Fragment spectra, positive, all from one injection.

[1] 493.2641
109.1010(4) <C8H13+>,166.0871(19) <C9H12NO2+ (piece *N1C(=O)C2C3CCC(C3)C2C1=O)>,177.0483(5) <C9H9N2S+>,220.0921(4),221.0924(2),274.1838(2) <C14H28NO2S+>,317.1816(2) <C17H25N4S+ (C11H12O2 lost)>,317.2272(2),318.2265(2) <C20H32NS+ (C8H5N3O2 lost)>,493.2646(100) <precursor>
ID: [M+H]+ of C28H36N4O2S, probably Lurasidone, O=C1C2C3CCC(C3)C2C(=O)N1CC1CCCCC1CN1CCN(c2nsc3ccccc23)CC1. Class: Diazinanes. (p = 0.88). RT 5.0 min.
Candidates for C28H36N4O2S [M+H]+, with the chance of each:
Lurasidone, O=C1C2C3CCC(C3)C2C(=O)N1CC1CCCCC1CN1CCN(c2nsc3ccccc23)CC1: 0.88
O=C1NC(OCC2CCCCC2CN2CCN(c3nsc4ccccc34)CC2)=C2C3CCC(C3)C12: 0.03
none of these: 0.09

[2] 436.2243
126.0911(10) <C7H12NO+>,179.0956(14),233.1099(5),239.1191(13) <C15H15N2O+ (C10H15NO3 lost)>,251.1185(100) <C16H15N2O+ (C9H15NO3 lost)>,252.1235(27),265.1376(5),311.1383(77) <C18H19N2O3+ (C7H11NO lost)>,312.1418(8),376.2011(8) <C23H26N3O2+ (C2H4O2 lost)>
ID: Ion formula probably C25H30N3O4+. (p = 0.87). RT 5.2 min.

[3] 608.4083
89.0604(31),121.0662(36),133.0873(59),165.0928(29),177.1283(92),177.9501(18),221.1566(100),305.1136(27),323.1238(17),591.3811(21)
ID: Neutral losses: NH3 to 591.3811. By mass alone: 89.0604 C4H9O2+. Often a marker: 89.0604 (polyethylene glycol unit); isomers are possible. RT 5.6 min.

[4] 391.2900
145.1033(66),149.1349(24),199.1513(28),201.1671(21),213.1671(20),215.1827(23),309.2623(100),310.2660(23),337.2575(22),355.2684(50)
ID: Neutral losses: 2 H2O to 355.2684, 3 H2O to 337.2575. Ranked ion formulas (unconfirmed): C21H43O4S+ 0.11. RT 5.6 min.

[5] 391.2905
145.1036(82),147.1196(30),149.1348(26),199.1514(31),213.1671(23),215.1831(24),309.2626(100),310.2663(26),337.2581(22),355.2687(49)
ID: Neutral losses: 2 H2O to 355.2687, 3 H2O to 337.2581. RT 5.6 min.

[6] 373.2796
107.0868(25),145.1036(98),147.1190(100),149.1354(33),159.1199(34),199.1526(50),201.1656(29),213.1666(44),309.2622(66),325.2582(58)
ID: Neutral losses: CH2O2 + H2O to 309.2622. By mass alone: 107.0868 C8H11+. Ranked ion formulas (unconfirmed): C21H41O3S+ 0.13. RT 5.6 min.

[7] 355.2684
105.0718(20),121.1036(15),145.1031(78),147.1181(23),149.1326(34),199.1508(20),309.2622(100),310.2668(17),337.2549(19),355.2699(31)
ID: Neutral losses: CH2O2 to 309.2622. Ranked ion formulas (unconfirmed): C21H39O2S+ 0.71. If C21H39O2S+: peaks explained: 337.2549 C21H37OS+, 309.2622 C20H37S+, 199.1508 C12H23S+, 149.1326 C11H17+, 145.1031 C8H17S+, 105.0718 C5H13S+. RT 5.6 min.

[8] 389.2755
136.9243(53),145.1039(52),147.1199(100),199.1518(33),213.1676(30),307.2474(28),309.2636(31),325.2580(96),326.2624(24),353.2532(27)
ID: Neutral losses: 2 H2O to 353.2532, CH2O2 + H2O to 325.2580. RT 5.7 min.

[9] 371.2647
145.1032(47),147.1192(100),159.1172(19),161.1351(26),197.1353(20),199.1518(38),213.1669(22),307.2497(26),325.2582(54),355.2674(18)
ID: Neutral losses: CH2O2 to 325.2582, CH2O2 + H2O to 307.2497. By mass alone: 159.1172 C12H15+. RT 5.7 min.

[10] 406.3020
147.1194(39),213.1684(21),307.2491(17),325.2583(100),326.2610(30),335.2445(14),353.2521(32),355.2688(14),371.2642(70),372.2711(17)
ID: Neutral losses: H2O + NH3 to 371.2642. RT 5.7 min.

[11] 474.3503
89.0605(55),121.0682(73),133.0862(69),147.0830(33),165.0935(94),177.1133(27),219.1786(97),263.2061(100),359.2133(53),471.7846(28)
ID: By mass alone: 89.0605 C4H9O2+. Often a marker: 89.0605 (polyethylene glycol unit); isomers are possible. RT 6.4 min.

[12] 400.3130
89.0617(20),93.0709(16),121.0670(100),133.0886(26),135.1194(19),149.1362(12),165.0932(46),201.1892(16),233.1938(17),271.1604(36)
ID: By mass alone: 93.0709 C7H9+. RT 6.8 min.

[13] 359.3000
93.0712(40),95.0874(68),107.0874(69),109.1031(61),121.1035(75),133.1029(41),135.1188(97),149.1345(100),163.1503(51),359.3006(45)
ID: By mass alone: 93.0712 C7H9+. RT 6.9 min.

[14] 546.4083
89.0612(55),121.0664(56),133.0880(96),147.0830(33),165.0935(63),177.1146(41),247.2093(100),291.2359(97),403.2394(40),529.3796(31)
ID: Neutral losses: NH3 to 529.3796. RT 6.9 min.

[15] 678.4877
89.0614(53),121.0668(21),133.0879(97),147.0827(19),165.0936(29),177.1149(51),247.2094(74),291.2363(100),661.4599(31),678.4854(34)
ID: Neutral losses: NH3 to 661.4599. RT 7.0 min.

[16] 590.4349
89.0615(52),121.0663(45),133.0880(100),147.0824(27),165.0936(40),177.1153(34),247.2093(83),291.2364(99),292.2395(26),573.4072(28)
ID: Neutral losses: NH3 to 573.4072. RT 7.0 min.

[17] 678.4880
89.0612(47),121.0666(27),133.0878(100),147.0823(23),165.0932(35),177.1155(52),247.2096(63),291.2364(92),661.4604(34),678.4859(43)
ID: Neutral losses: NH3 to 661.4604. RT 7.0 min.

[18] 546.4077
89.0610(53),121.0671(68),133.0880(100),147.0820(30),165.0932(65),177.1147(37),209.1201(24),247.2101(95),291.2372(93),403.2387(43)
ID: By mass alone: 89.0610 C4H9O2+. Often a marker: 89.0610 (polyethylene glycol unit); isomers are possible. RT 7.0 min.

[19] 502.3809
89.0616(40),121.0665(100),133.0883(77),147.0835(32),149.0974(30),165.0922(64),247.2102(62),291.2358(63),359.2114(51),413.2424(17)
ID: Unassigned. RT 7.1 min.

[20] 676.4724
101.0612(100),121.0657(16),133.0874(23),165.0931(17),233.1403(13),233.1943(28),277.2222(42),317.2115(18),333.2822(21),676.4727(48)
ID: By mass alone: 121.0657 C8H9O+. RT 7.4 min.

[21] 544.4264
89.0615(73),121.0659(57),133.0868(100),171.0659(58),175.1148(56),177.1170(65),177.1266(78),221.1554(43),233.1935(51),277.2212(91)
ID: Composition C30H58NO7+; not identified further. RT 7.6 min.

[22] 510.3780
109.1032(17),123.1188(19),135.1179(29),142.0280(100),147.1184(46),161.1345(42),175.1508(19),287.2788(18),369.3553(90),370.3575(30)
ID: Neutral losses: C2H8NO4P to 369.3553. By mass alone: 135.1179 C10H15+. RT 7.9 min.

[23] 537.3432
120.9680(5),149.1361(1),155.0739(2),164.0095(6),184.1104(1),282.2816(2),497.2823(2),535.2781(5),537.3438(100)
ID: Reads as siloxane background ion. This scan alone may not settle the call. (p = 0.89). RT 8.2 min.

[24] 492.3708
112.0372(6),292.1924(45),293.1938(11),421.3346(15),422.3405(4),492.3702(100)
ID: Ion formula probably C27H51NNaO5+. This scan alone may not settle the call. RT 8.5 min.

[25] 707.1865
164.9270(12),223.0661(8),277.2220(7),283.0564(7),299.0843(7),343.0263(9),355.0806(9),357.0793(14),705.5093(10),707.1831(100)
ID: Ion formula probably C30H36NaO18+. This scan alone may not settle the call. RT 9.3 min.

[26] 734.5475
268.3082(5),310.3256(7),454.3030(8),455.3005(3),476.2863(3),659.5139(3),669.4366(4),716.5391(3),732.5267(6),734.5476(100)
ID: Neutral losses: H2O to 716.5391, C2H5NO2 to 659.5139. RT 9.8 min.

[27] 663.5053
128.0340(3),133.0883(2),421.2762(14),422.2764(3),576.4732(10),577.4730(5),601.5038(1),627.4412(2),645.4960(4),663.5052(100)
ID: Neutral losses: H2O to 645.4960. By mass alone: 128.0340 C5H6NO3+. RT 9.8 min.

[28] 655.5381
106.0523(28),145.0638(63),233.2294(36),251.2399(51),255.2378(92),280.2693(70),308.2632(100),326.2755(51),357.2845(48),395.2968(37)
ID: Unassigned. RT 10.0 min.

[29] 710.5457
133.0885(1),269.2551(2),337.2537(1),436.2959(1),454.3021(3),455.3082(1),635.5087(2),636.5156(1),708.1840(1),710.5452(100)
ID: Neutral losses: C2H5NO2 to 635.5087. RT 10.2 min.

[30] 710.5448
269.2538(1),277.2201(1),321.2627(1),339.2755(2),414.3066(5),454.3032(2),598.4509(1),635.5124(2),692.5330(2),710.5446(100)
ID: Neutral losses: H2O to 692.5330, C2H5NO2 to 635.5124. RT 10.2 min.

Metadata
Organism: Homo sapiens
MS platform: maXis
Preparation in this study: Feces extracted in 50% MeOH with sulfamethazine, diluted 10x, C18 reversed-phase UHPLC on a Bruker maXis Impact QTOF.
Treatment: with buffer
Extract: 50% methanol
Material: feces
Method: C18 RP-UHPLC, Bruker maXis Impact
Clinical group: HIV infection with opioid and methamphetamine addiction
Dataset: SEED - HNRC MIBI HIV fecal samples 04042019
Tags: CMI, SEED, HIV, fecal, Human
Accession: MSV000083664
